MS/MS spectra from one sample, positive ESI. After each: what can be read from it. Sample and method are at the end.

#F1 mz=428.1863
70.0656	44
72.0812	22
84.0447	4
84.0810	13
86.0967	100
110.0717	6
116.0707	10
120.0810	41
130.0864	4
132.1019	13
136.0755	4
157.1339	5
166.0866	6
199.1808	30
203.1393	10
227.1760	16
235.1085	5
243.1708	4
Candidate ion formulas, none certain: C15H30N3O11+ (score 0.09, explains 100%). By mass alone: 116.0707 C5H10NO2+, 86.0967 C5H12N+, 84.0810 C5H10N+, 72.0812 C4H10N+, 70.0656 C4H8N+. Possible markers: 86.0967 (leucine or isoleucine immonium), 70.0656 (proline immonium). RT 160 s.

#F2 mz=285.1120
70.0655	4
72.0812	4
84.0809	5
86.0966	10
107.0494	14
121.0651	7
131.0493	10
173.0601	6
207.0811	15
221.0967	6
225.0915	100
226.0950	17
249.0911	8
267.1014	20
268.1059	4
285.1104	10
Candidate ion formulas, none certain: C9H21N2O6S+ (score 0.10, explains 80%). Mass differences fit H2O to 267.1014, C2H4O2 to 225.0915. By mass alone: 86.0966 C5H12N+, 84.0809 C5H10N+. RT 168 s.

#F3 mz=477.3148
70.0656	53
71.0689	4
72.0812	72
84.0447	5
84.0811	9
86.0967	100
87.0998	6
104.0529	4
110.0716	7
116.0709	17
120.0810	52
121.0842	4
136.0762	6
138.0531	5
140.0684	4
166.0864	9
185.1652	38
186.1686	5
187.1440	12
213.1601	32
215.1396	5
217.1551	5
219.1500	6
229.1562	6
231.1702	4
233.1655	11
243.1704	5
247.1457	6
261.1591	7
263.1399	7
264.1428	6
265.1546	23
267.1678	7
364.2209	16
Candidate ion formulas, none certain: C27H45N2O3S+ (score 0.33, explains 91%). By mass alone: 136.0762 C8H10NO+, 116.0709 C5H10NO2+, 86.0967 C5H12N+, 84.0811 C5H10N+, 84.0447 C4H6NO+, 72.0812 C4H10N+, 70.0656 C4H8N+. Possible markers: 86.0967 (leucine or isoleucine immonium), 70.0656 (proline immonium). RT 170 s.

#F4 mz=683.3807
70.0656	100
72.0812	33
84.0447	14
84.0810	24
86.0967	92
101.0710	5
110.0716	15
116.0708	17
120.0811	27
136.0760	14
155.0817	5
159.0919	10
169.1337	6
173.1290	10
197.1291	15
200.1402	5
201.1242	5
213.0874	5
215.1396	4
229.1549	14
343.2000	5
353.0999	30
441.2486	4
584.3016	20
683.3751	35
By mass alone: 159.0919 C10H11N2+, 116.0708 C5H10NO2+, 101.0710 C4H9N2O+, 86.0967 C5H12N+, 84.0810 C5H10N+, 84.0447 C4H6NO+, 72.0812 C4H10N+, 70.0656 C4H8N+. Possible markers: 86.0967 (leucine or isoleucine immonium), 84.0810 (lysine or pipecolate immonium), 70.0656 (proline immonium). RT 174 s.

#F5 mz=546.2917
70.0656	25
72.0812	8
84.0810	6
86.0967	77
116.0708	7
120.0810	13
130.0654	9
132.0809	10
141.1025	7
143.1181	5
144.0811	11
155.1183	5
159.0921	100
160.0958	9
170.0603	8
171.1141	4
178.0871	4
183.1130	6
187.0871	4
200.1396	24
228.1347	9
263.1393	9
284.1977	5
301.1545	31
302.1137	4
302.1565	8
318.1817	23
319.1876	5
Ion C27H40N5O7+, likely [M+H]+ of C27H39N5O7; structure open. A better scan would help confirm this. RT 182 s.
Peak assignments: m/z 318.1817 C17H24N3O3+; m/z 302.1137 C15H16N3O4+; m/z 301.1545 C17H21N2O3+; m/z 284.1977 C14H26N3O3+; m/z 263.1393 C14H19N2O3+; m/z 228.1347 C10H18N3O3+; m/z 200.1396 C9H18N3O2+; m/z 187.0871 C11H11N2O+; m/z 183.1130 C9H15N2O2+; m/z 178.0871 C10H12NO2+; m/z 171.1141 C8H15N2O2+; m/z 170.0603 C11H8NO+; m/z 159.0921 C10H11N2+; m/z 155.1183 C8H15N2O+; m/z 144.0811 C10H10N+; m/z 143.1181 C7H15N2O+; m/z 141.1025 C7H13N2O+; m/z 132.0809 C9H10N+; m/z 130.0654 C9H8N+; m/z 116.0708 C5H10NO2+; m/z 86.0967 C5H12N+; m/z 84.0810 C5H10N+; m/z 72.0812 C4H10N+; m/z 70.0656 C4H8N+

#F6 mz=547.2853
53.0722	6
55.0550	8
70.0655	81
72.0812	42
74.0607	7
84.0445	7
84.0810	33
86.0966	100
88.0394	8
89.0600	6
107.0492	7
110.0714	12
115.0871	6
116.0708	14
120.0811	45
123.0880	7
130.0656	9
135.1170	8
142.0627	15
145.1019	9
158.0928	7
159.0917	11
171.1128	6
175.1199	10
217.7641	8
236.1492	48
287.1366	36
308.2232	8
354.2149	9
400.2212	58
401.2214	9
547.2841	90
By mass alone: 159.0917 C10H11N2+, 145.1019 C11H13+, 135.1170 C10H15+, 130.0656 C9H8N+, 116.0708 C5H10NO2+, 115.0871 C5H11N2O+, 89.0600 C4H9O2+, 88.0394 C3H6NO2+, 86.0966 C5H12N+, 84.0810 C5H10N+, 84.0445 C4H6NO+, 74.0607 C3H8NO+, 72.0812 C4H10N+, 70.0655 C4H8N+, 55.0550 C4H7+. Possible markers: 86.0966 (leucine or isoleucine immonium), 84.0810 (lysine or pipecolate immonium), 70.0655 (proline immonium). RT 201 s.

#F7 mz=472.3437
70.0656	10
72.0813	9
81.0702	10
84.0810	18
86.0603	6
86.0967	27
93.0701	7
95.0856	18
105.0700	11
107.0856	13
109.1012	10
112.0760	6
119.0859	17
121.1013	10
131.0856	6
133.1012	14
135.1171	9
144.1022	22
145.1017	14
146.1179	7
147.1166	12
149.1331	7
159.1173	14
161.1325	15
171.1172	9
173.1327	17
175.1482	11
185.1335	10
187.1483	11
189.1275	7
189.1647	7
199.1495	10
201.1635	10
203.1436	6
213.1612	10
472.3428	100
Candidate ion formulas, none certain: C29H46NO4+ (score 0.52, explains 100%). Assuming C29H46NO4+: peaks explained: 203.1436 C14H19O+, 201.1635 C15H21+, 199.1495 C15H19+, 189.1647 C14H21+, 189.1275 C13H17O+, 187.1483 C14H19+, 185.1335 C14H17+, 175.1482 C13H19+, 173.1327 C13H17+, 171.1172 C13H15+, 161.1325 C12H17+, 159.1173 C12H15+, 149.1331 C11H17+, 147.1166 C11H15+, 146.1179 C7H16NO2+, 145.1017 C11H13+, 144.1022 C7H14NO2+, 135.1171 C10H15+, 133.1012 C10H13+, 131.0856 C10H11+, 121.1013 C9H13+, 119.0859 C9H11+, 112.0760 C6H10NO+, 109.1012 C8H13+, 107.0856 C8H11+, 105.0700 C8H9+, 95.0856 C7H11+, 93.0701 C7H9+, 86.0967 C5H12N+, 86.0603 C4H8NO+, 84.0810 C5H10N+, 81.0702 C6H9+, 72.0813 C4H10N+, 70.0656 C4H8N+. RT 209 s.

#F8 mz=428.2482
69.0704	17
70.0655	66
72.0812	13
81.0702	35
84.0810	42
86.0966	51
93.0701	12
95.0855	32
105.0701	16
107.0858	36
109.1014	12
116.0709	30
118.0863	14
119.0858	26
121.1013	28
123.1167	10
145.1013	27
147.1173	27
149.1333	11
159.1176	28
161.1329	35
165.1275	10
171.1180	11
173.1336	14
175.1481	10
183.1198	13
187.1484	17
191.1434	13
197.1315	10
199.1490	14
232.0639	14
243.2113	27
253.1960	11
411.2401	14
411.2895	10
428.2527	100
Candidate ion formulas, none certain: C22H38NO5S+ (score 0.31, explains 100%). By mass alone: 173.1336 C13H17+, 171.1180 C13H15+, 161.1329 C12H17+, 159.1176 C12H15+, 149.1333 C11H17+, 147.1173 C11H15+, 145.1013 C11H13+, 123.1167 C9H15+, 121.1013 C9H13+, 119.0858 C9H11+, 118.0863 C5H12NO2+, 116.0709 C5H10NO2+, 109.1014 C8H13+, 107.0858 C8H11+, 105.0701 C8H9+, 95.0855 C7H11+, 93.0701 C7H9+, 86.0966 C5H12N+, 84.0810 C5H10N+, 81.0702 C6H9+, 72.0812 C4H10N+, 70.0655 C4H8N+, 69.0704 C5H9+. Possible markers: 86.0966 (leucine or isoleucine immonium), 84.0810 (lysine or pipecolate immonium), 70.0655 (proline immonium). RT 209 s.

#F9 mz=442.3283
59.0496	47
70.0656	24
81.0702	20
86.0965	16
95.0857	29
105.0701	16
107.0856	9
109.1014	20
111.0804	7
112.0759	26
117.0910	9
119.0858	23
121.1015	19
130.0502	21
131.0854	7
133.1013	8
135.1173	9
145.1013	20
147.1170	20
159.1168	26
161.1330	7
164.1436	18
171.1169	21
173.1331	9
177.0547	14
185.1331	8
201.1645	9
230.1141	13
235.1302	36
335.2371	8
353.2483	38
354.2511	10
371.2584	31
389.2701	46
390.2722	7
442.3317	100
Candidate ion formulas, none certain: C23H44N3O5+ (score 0.19, explains 100%); C21H49NO6P+ (score 0.16, explains 94%). By mass alone: 173.1331 C13H17+, 171.1169 C13H15+, 164.1436 C11H18N+, 161.1330 C12H17+, 159.1168 C12H15+, 147.1170 C11H15+, 145.1013 C11H13+, 135.1173 C10H15+, 133.1013 C10H13+, 131.0854 C10H11+, 130.0502 C5H8NO3+, 121.1015 C9H13+, 119.0858 C9H11+, 109.1014 C8H13+, 107.0856 C8H11+, 105.0701 C8H9+, 95.0857 C7H11+, 86.0965 C5H12N+, 81.0702 C6H9+, 70.0656 C4H8N+, 59.0496 C3H7O+. Possible markers: 86.0965 (leucine or isoleucine immonium), 70.0656 (proline immonium). RT 230 s.

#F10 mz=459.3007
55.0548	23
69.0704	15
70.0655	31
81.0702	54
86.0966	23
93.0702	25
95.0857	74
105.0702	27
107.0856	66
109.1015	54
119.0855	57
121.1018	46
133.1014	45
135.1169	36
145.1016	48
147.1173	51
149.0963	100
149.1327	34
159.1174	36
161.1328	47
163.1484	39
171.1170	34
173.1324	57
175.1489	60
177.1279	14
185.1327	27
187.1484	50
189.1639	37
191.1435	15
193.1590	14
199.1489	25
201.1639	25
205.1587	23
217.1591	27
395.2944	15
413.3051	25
Candidate ion formulas, none certain: C30H39N2O2+ (score 0.29, explains 100%). By mass alone: 173.1324 C13H17+, 171.1170 C13H15+, 163.1484 C12H19+, 161.1328 C12H17+, 159.1174 C12H15+, 149.1327 C11H17+, 147.1173 C11H15+, 145.1016 C11H13+, 135.1169 C10H15+, 133.1014 C10H13+, 121.1018 C9H13+, 119.0855 C9H11+, 109.1015 C8H13+, 107.0856 C8H11+, 105.0702 C8H9+, 95.0857 C7H11+, 93.0702 C7H9+, 86.0966 C5H12N+, 81.0702 C6H9+, 70.0655 C4H8N+, 69.0704 C5H9+, 55.0548 C4H7+. Possible markers: 86.0966 (leucine or isoleucine immonium), 70.0655 (proline immonium). RT 242 s.

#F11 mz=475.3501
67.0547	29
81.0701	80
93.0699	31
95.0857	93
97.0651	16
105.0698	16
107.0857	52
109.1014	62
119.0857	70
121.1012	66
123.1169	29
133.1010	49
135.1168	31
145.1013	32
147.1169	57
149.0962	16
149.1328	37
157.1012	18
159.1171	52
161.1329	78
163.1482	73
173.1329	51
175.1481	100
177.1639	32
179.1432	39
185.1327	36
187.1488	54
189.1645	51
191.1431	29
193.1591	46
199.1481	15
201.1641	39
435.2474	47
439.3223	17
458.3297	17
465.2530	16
Candidate ion formulas, none certain: C23H47N4O6+ (score 0.09, explains 96%). By mass alone: 173.1329 C13H17+, 163.1482 C12H19+, 161.1329 C12H17+, 159.1171 C12H15+, 157.1012 C12H13+, 149.1328 C11H17+, 147.1169 C11H15+, 145.1013 C11H13+, 135.1168 C10H15+, 133.1010 C10H13+, 123.1169 C9H15+, 121.1012 C9H13+, 119.0857 C9H11+, 109.1014 C8H13+, 107.0857 C8H11+, 105.0698 C8H9+, 95.0857 C7H11+, 93.0699 C7H9+, 81.0701 C6H9+, 67.0547 C5H7+. RT 274 s.

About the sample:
Organism: Mus musculus
Acquired on: Q Exactive
Method: C18 UHPLC, Q Exactive, positive mode
Strain: C57BL/6N
Material: feces
Dataset: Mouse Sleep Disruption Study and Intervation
Keywords: Sleep Disruption
